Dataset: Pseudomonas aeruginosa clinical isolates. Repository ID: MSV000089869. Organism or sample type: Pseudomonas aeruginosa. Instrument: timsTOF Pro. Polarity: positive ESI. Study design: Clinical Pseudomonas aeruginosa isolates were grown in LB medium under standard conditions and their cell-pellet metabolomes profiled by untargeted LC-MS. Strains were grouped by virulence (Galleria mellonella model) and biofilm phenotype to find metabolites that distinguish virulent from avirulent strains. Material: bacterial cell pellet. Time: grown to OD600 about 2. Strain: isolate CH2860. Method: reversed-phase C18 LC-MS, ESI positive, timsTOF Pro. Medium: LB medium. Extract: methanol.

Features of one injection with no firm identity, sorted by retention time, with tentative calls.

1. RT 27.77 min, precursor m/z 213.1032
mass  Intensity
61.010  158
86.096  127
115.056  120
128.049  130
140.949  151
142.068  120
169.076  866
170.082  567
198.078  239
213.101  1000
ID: Composition C13H13N2O+; not identified further. This scan alone may not settle the call.

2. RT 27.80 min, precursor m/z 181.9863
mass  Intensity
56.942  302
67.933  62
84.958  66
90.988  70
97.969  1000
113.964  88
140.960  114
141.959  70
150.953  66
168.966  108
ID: Reads as inorganic or metal-containing ion. (p = 0.80)

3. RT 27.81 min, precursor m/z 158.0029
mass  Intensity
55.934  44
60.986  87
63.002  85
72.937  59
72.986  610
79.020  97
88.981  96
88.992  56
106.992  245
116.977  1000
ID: Reads as inorganic or metal-containing ion. (p = 0.80)

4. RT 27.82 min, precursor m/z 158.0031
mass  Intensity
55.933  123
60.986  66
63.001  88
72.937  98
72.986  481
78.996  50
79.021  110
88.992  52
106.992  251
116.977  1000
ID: Reads as inorganic or metal-containing ion. (p = 0.80)

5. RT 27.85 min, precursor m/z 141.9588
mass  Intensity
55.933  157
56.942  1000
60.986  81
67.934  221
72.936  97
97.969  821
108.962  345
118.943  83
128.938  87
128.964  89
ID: Reads as inorganic or metal-containing ion. (p = 0.80)

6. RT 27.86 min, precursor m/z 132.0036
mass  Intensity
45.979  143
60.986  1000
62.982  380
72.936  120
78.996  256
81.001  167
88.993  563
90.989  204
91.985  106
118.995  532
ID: No confident match or formula.

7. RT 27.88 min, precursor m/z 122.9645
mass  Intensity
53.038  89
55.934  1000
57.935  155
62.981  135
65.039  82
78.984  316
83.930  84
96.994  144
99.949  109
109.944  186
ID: Reads as inorganic or metal-containing ion. (p = 0.80)

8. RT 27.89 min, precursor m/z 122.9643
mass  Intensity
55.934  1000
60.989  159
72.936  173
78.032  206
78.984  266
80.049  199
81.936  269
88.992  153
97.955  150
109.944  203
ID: Reads as inorganic or metal-containing ion. (p = 0.65)

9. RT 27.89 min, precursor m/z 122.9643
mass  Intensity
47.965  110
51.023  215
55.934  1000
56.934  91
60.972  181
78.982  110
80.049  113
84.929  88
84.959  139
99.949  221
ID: Reads as inorganic or metal-containing ion. (p = 0.65)

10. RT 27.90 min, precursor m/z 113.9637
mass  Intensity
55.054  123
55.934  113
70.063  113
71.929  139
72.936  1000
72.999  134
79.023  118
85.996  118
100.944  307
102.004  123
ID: Reads as inorganic or metal-containing ion. (p = 0.80)

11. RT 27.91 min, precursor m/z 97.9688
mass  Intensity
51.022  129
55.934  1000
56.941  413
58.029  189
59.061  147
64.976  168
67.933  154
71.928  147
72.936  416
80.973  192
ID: Reads as inorganic or metal-containing ion. (p = 0.65)

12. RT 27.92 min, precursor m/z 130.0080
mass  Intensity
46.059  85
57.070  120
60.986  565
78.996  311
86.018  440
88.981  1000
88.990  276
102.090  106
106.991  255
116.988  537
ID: Precursor loses CO2 to 86.018.

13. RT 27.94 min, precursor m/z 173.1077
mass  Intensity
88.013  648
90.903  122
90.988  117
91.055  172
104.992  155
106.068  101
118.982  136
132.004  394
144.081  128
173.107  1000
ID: Best ion formula, uncertain: C11H13N2+. This scan alone may not settle the call. Some main peaks are unassigned, so the spectrum may be mixed.

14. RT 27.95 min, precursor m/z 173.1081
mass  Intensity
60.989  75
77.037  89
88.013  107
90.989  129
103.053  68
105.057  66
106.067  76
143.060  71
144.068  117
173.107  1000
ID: Composition C11H13N2+; not identified further. This scan alone may not settle the call.

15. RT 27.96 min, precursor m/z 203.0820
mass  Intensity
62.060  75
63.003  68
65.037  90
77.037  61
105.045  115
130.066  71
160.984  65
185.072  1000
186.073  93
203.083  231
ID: [M+H]+ of C11H10N2O2; best candidate, uncertain: Vasicinone, O=c1c2ccccc2nc2n1CCC2O. (p = 0.58).
Annotated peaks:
  105.045 = C6H5N2+ loss of C5H6O2
  130.066 = C9H8N+ loss of C2H3NO2
  185.072 = C11H9N2O+ loss of H2O
  203.083 = C11H11N2O2+ precursor
Chance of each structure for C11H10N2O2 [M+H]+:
  Vasicinone, O=c1c2ccccc2nc2n1CCC2O (0.58)
  other (0.42)

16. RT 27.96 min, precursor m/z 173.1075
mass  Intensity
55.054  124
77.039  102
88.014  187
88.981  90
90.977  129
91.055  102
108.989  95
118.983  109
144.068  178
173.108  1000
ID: Best ion formula, uncertain: C11H13N2+.

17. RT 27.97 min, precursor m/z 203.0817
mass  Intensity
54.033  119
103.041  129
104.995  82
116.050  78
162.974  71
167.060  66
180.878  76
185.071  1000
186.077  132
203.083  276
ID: C11H11N2O2+; most likely C11H10N2O2 as [M+H]+. No structure assigned. (p = 0.88).
Annotated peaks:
  54.033 = C3H4N+
  103.041 = C7H5N+•
  116.050 = C8H6N+ loss of C3H5NO2
  167.060 = C11H7N2+ loss of 2 H2O
  185.071 = C11H9N2O+ loss of H2O
  203.083 = C11H11N2O2+ precursor
Chance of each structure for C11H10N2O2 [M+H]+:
  Vasicinone, O=c1c2ccccc2nc2n1CCC2O (0.10)
  other (0.90)

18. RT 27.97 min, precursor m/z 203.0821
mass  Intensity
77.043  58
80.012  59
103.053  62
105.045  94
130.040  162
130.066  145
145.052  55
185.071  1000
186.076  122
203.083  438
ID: Likely Vasicinone, O=c1c2ccccc2nc2n1CCC2O (C11H10N2O2, [M+H]+). Likely class: Diazanaphthalenes. This scan alone may not settle the call. (p = 0.83).
Annotated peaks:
  103.053 = C8H7+
  105.045 = C6H5N2+ loss of C5H6O2
  130.066 = C9H8N+ loss of C2H3NO2
  185.071 = C11H9N2O+ loss of H2O
  203.083 = C11H11N2O2+ precursor
Chance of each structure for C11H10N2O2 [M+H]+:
  Vasicinone, O=c1c2ccccc2nc2n1CCC2O (0.83)
  other (0.17)

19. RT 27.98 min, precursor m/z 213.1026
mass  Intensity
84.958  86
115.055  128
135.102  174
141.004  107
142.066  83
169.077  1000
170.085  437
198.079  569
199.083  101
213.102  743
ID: C13H13N2O+; most likely C13H12N2O as [M+H]+. No structure assigned. This scan alone may not settle the call. (p = 0.92).
Annotated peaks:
  115.055 = C9H7+ loss of C4H6N2O
  169.077 = C11H9N2+ loss of C2H4O
  198.079 = C12H10N2O+•
  213.102 = C13H13N2O+ precursor
Chance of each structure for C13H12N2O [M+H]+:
  Harmine, COc1ccc2c(c1)[nH]c1c(C)nccc12 (0.32)
  6-Methoxyharman, COc1ccc2[nH]c3c(C)nccc3c2c1 (0.15)
  other (0.53)

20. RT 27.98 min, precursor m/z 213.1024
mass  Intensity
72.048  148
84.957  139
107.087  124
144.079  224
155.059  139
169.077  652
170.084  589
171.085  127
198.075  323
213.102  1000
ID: Composition C13H13N2O+; not identified further. This scan alone may not settle the call.

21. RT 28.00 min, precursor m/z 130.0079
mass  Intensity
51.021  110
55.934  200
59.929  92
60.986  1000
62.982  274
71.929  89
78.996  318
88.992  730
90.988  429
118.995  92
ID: Unassigned.

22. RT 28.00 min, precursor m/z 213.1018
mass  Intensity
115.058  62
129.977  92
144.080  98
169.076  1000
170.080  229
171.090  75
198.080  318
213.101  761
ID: C13H13N2O+; most likely C13H12N2O as [M+H]+. No structure assigned. This scan alone may not settle the call. (p = 0.87).
Annotated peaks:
  169.076 = C11H9N2+ loss of C2H4O
  198.080 = C12H10N2O+•
  213.101 = C13H13N2O+ precursor
Chance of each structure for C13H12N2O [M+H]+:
  Harmine, COc1ccc2c(c1)[nH]c1c(C)nccc12 (0.26)
  6-Methoxyharman, COc1ccc2[nH]c3c(C)nccc3c2c1 (0.10)
  7-methoxy-1-methyl-2H-pyrido[3,4-b]indole, COc1ccc2c3cc[nH]c(C)c-3nc2c1 (0.05)
  other (0.59)

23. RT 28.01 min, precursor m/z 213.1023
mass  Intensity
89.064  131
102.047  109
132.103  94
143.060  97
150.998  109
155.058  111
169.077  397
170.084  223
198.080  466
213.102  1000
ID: Composition C13H13N2O+; not identified further. This scan alone may not settle the call.

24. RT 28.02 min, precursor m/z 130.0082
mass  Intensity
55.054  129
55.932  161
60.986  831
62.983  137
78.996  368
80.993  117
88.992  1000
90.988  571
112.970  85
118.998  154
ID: Not annotated.

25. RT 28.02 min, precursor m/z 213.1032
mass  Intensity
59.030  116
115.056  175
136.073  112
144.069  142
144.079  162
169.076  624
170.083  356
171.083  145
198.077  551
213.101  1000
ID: Composition C13H13N2O+; not identified further. This scan alone may not settle the call.

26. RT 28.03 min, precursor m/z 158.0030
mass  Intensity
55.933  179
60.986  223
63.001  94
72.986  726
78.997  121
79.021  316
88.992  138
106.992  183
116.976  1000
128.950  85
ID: Reads as inorganic or metal-containing ion. (p = 0.80)

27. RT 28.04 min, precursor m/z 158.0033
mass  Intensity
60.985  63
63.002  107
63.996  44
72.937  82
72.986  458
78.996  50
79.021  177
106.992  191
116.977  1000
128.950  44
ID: Reads as inorganic or metal-containing ion. (p = 0.80)

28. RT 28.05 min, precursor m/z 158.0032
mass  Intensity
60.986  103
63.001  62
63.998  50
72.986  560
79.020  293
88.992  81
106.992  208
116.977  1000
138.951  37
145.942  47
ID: Reads as inorganic or metal-containing ion. (p = 0.80)

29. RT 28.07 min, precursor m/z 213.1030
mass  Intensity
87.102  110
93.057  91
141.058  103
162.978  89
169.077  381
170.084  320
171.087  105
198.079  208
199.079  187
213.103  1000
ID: C13H13N2O+; most likely C13H12N2O as [M+H]+. No structure assigned. (p = 0.76).
Annotated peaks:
  93.057 = C6H7N+•
  141.058 = C10H7N+•
  169.077 = C11H9N2+ loss of C2H4O
  170.084 = C11H10N2+•
  198.079 = C12H10N2O+•
  213.103 = C13H13N2O+ precursor
Chance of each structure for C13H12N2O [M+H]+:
  Harmine, COc1ccc2c(c1)[nH]c1c(C)nccc12 (0.39)
  6-Methoxyharman, COc1ccc2[nH]c3c(C)nccc3c2c1 (0.06)
  other (0.55)

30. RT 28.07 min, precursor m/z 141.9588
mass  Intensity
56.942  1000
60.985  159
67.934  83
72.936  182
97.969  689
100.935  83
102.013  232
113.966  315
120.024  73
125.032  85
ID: Reads as inorganic or metal-containing ion. (p = 0.80)
